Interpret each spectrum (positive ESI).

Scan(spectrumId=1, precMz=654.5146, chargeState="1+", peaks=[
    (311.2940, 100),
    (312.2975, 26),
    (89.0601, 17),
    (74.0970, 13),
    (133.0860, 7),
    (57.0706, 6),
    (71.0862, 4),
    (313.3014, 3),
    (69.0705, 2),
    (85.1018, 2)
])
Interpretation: [M+NH4]+ of C34H68O10; probably CCCCCCCCCCCCCCCCCC(=O)OCCOCCOCCOCCOCCOCCOCCOCCO or a near isomer. Class: Fatty Acyls. Confidence 0.72. Retention 10.7 min.
Peaks:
- 57.0706: C4H9+
- 311.2940: C20H39O2+
Ranked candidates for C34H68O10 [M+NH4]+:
- CCCCCCCCCCCCCCCCCC(=O)OCCOCCOCCOCCOCCOCCOCCOCCO (0.72)
- something else (0.28)

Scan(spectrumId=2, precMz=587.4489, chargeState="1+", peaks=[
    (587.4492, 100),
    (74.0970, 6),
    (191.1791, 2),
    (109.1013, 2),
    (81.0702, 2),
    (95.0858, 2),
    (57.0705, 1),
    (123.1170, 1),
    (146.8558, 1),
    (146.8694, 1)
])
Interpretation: Ion formula C31H64NaO8+; adduct and structure open. Class: Organooxygen compounds. This ion alone may not settle the call. Confidence 0.95. Retention 10.7 min.
Peaks:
- 57.0705: C4H9+
- 81.0702: C6H9+
- 95.0858: C7H11+
- 109.1013: C8H13+
- 191.1791: C14H23+
- 587.4492: C31H64NaO8+ precursor

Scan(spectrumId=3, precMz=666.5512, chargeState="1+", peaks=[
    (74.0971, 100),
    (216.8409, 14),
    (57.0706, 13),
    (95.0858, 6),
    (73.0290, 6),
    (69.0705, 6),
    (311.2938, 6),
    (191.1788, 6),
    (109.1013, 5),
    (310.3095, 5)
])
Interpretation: Fragments with one fitting formula: 109.1013 C8H13+, 95.0858 C7H11+. No formula scored well. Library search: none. Retention 10.7 min.

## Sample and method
Source given for the study: environmental samples
Acquired on: Q Exactive HF
Preparation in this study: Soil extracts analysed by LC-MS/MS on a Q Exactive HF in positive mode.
Setting: forest
Method: positive mode LC-MS/MS, Q Exactive HF
Material: forest soil
Dataset: Tuebingen Forest Soil Meta-Metabolome
